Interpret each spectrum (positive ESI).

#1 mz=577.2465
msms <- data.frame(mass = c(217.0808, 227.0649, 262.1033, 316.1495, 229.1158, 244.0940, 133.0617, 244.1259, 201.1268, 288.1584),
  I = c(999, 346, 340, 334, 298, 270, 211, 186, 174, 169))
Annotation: Peaks explained: 316.1495 C13H22N3O6+, 262.1033 C9H16N3O6+. Ion C22H37N6O12+, likely [M+H]+ of C22H36N6O12; structure open. RT = 0.7 min

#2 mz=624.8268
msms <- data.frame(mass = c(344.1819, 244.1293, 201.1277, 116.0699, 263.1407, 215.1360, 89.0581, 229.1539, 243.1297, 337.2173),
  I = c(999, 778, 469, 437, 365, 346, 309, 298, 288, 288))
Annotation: Small ions: 116.0699 C5H10NO2+, 89.0581 C4H9O2+. Possible markers: 89.0581 (polyethylene glycol unit). RT = 4.2 min

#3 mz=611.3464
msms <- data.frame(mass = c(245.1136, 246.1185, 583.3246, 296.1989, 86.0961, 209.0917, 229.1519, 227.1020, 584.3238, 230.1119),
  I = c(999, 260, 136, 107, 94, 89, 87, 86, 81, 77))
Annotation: Small ions: 86.0961 C5H12N+. RT = 4.4 min

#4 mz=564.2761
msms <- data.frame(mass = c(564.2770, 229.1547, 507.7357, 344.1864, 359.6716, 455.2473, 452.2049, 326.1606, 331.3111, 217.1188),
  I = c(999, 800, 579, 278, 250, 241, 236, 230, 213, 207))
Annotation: Not annotated. RT = 4.6 min

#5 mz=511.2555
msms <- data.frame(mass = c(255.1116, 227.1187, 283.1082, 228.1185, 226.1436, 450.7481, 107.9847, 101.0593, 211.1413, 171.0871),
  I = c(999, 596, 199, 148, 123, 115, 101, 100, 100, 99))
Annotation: Ion C27H35N4O6+, likely [M+H]+ of C27H34N4O6; structure open. This scan alone may not settle the call. RT = 4.7 min

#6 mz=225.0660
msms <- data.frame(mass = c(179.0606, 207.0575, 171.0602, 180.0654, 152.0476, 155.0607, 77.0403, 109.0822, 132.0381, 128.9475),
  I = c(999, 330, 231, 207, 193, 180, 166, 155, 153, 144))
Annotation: Mass differences fit CH2O2 to 179.0606. Main product ions: 179.0606 C12H7N2+, 155.0607 C10H7N2+, 152.0476 C11H6N+. Tentatively phenazine-1-carboxylic acid, O=C(O)c1cccc2nc3ccccc3nc12 (C13H8N2O2, [M+H]+). RT = 4.8 min

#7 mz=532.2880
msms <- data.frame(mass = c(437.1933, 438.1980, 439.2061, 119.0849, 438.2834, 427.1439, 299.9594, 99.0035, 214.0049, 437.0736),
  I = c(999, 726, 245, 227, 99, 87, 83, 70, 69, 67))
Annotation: Small ions: 119.0849 C9H11+. RT = 6.2 min

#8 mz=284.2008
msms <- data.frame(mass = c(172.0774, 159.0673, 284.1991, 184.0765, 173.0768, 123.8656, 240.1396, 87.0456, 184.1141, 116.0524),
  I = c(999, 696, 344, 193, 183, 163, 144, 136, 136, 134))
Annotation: Tentative composition C19H26NO+. Much of the strong signal is not assigned to this ion. RT = 6.2 min

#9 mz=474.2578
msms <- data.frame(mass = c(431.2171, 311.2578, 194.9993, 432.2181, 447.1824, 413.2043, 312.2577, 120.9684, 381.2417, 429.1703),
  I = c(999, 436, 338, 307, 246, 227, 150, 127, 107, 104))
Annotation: Fragments: 431.2171 C19H37NaO7P+, 413.2043 C19H35NaO6P+, 311.2578 C19H35O3+, 120.9684 C2H2O4P+. Ion C21H42NNaO7P+, likely [M+Na]+ of C21H42NO7P; structure open. RT = 6.3 min

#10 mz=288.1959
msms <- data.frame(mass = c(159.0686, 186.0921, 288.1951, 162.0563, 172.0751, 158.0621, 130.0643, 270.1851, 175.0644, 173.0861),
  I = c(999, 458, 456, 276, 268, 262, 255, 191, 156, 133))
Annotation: Mass differences fit H2O to 270.1851. Ion formula C18H26NO2+; adduct and structure open. This scan alone may not settle the call. RT = 6.3 min

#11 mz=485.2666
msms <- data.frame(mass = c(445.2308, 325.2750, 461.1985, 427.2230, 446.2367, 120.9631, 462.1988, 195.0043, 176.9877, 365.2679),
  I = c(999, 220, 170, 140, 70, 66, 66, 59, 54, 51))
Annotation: Candidate ion formulas, none certain: C25H42O7P+ (48% of fragment height). RT = 6.6 min

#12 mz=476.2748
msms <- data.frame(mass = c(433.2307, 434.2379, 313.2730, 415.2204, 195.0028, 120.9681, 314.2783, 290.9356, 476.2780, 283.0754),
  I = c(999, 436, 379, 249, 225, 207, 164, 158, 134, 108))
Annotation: Peaks explained: 433.2307 C19H39NaO7P+, 415.2204 C19H37NaO6P+, 313.2730 C19H37O3+. Probably LPE 16:0, C21H44NO7P, as [M+Na]+. RT = 6.7 min

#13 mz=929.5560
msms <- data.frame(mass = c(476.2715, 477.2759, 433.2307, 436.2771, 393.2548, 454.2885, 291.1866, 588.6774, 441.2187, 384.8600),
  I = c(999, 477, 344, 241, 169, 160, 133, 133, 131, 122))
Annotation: A weak lead: LPE 16:0, C21H44NO7P, [2M+Na]+. Another ion of the same compound would help confirm this. RT = 6.7 min

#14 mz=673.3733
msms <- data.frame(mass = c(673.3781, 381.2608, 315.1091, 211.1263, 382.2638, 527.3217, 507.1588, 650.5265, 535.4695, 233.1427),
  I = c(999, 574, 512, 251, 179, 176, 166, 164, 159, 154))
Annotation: Tentative composition C32H58NaO13+. This scan alone may not settle the call. RT = 6.9 min

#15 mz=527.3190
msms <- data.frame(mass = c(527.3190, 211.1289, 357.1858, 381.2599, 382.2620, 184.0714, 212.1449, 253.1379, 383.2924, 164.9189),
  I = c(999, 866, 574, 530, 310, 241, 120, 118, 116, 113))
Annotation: Mass differences fit C6H10O4 to 381.2599. [M+Na]+ of C26H48O9; probably Rha-C10-C10, CCCCCCCC(CC(=O)O)OC(=O)CC(CCCCCCC)OC1OC(C)C(O)C(O)C1O or a near isomer. RT = 7.4 min.
Ranked candidates for C26H48O9 [M+Na]+: 0.43 Rha-C10-C10, CCCCCCCC(CC(=O)O)OC(=O)CC(CCCCCCC)OC1OC(C)C(O)C(O)C1O | 0.07 CC1OC(OCCCCCCCCCC(=O)OCCCCCCCCCC(=O)O)C(O)C(O)C1O | 0.05 CCCCCCCCC(OC(=O)CC(CCCCCCC)OC1OC(C)C(O)C(O)C1O)C(=O)O | 0.45 something else

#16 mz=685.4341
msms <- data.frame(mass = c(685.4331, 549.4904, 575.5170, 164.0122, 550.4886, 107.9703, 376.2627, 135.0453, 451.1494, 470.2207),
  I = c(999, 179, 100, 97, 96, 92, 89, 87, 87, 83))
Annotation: Tentative composition C42H63NaO4P+. Another ion of the same compound would help confirm this. RT = 8.2 min

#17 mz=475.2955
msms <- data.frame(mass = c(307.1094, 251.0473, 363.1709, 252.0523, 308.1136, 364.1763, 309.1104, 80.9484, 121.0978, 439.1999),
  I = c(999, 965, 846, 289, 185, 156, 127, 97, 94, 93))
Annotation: Tentatively bis(2,4-ditert-butylphenyl) hydrogen phosphate, CC(C)(C)c1ccc(OP(=O)(O)Oc2ccc(C(C)(C)C)cc2C(C)(C)C)c(C(C)(C)C)c1 (C28H43O4P, [M+H]+). RT = 8.4 min.
Ranked candidates for C28H43O4P [M+H]+: 0.66 bis(2,4-ditert-butylphenyl) hydrogen phosphate, CC(C)(C)c1ccc(OP(=O)(O)Oc2ccc(C(C)(C)C)cc2C(C)(C)C)c(C(C)(C)C)c1 | 0.34 something else

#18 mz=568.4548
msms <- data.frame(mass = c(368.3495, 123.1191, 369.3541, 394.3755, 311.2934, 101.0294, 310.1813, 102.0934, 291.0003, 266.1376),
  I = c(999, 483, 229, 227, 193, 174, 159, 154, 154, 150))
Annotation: Tentative composition C33H62NO6+. This scan alone may not settle the call. RT = 8.5 min

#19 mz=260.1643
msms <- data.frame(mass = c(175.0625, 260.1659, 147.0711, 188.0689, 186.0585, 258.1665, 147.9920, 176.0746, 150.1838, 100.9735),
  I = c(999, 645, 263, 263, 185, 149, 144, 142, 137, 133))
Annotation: Tentatively 2-heptyl-3-hydroxy-4(1H)-Quinolone, CCCCCCCc1nc2ccccc2c(O)c1O or a related isomer (C16H21NO2, [M+H]+). RT = 8.5 min

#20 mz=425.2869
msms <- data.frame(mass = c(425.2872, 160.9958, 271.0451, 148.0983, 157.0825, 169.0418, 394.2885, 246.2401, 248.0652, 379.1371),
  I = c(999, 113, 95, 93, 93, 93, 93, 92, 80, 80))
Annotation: Tentative composition C22H42NaO6+. This scan alone may not settle the call. RT = 8.6 min

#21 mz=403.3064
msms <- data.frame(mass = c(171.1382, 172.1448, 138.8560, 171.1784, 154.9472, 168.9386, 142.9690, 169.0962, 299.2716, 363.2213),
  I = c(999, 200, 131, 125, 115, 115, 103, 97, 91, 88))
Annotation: Tentatively Triethylene glycol bis(2-ethylhexanoate), CCCCC(CC)C(=O)OCCOCCOCCOC(=O)C(CC)CCCC or a related isomer (C22H42O6, [M+H]+). RT = 8.6 min.
Ranked candidates for C22H42O6 [M+H]+: 0.15 Triethylene glycol bis(2-ethylhexanoate), CCCCC(CC)C(=O)OCCOCCOCCOC(=O)C(CC)CCCC | 0.85 something else

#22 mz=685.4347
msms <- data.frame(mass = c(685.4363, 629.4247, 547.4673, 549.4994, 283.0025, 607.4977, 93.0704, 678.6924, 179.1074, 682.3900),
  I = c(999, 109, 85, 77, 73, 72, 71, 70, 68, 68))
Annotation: Ion formula C42H63NaO4P+; adduct and structure open. Another ion of the same compound would help confirm this. RT = 8.8 min

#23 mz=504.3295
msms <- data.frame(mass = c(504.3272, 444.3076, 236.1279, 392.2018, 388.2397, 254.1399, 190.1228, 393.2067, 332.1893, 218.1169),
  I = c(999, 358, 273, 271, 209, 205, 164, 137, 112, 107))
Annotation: Mass differences fit C2H4O2 to 444.3076. RT = 8.8 min

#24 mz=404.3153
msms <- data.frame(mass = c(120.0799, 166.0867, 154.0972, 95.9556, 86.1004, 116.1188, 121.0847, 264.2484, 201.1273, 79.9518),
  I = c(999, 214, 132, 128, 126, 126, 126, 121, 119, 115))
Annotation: Fragment formulas: 201.1273 C14H17O+, 166.0867 C9H12NO2+, 120.0799 C8H10N+. Tentatively Phe-C16:0, CCCCCCCCCCCCCCCC(=O)NC(Cc1ccccc1)C(=O)O or a related isomer (C25H41NO3, [M+H]+). RT = 8.8 min.
Ranked candidates for C25H41NO3 [M+H]+: 0.57 Phe-C16:0, CCCCCCCCCCCCCCCC(=O)NC(Cc1ccccc1)C(=O)O | 0.43 something else

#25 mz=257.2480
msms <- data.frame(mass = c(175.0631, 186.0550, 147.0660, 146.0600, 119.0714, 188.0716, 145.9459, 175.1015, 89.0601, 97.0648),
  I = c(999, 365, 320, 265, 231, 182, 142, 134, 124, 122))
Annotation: Tentative composition C16H33O2+. Much of the strong signal is not assigned to this ion. RT = 9.0 min

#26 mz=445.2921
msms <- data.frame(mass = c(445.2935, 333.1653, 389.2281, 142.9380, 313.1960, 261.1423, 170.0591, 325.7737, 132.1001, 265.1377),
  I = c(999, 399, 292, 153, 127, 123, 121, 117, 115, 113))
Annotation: Mass differences fit C4H8 to 389.2281. Tentative composition C25H42NaO5+. Another ion of the same compound would help confirm this. RT = 9.0 min

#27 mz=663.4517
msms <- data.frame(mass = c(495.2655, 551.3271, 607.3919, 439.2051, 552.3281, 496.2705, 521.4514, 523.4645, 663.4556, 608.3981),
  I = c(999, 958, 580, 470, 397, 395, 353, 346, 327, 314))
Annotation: Tentatively Tris(2,4-di-tert-butylphenyl)phosphate, CC(C)(C)c1ccc(OP(=O)(Oc2ccc(C(C)(C)C)cc2C(C)(C)C)Oc2ccc(C(C)(C)C)cc2C(C)(C)C)c(C(C)(C)C)c1 or a related isomer (C42H63O4P, [M+H]+). RT = 9.0 min

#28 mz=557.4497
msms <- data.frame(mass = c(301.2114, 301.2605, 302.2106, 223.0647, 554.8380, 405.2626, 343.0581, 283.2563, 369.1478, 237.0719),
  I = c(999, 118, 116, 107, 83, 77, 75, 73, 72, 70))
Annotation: Tentative composition C31H61N2O6+. This scan alone may not settle the call. RT = 9.0 min

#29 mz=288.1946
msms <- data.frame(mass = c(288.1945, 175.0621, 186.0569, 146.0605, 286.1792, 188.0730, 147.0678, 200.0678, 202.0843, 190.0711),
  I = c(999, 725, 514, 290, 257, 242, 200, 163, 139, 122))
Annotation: Main product ions: 202.0843 C12H12NO2+, 146.0605 C9H8NO+. Ion formula C18H26NO2+; adduct and structure open. RT = 9.0 min

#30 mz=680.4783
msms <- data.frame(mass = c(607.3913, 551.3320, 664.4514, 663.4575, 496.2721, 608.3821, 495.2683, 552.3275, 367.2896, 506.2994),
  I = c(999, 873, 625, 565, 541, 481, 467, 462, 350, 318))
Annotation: Main product ions: 664.4514 C41H63NO4P+, 607.3913 C38H56O4P+. Tentative composition C42H67NO4P+. RT = 9.0 min

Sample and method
Source given for the study: Homo sapiens
Mass spectrometer: maXis
Preparation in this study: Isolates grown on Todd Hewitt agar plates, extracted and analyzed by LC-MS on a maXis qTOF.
Medium: Todd Hewitt agar
Material: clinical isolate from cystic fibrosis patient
Study: CF Strains Todd Hewitt Agar
Tags: Cystic fibrosis, bacterial isolates
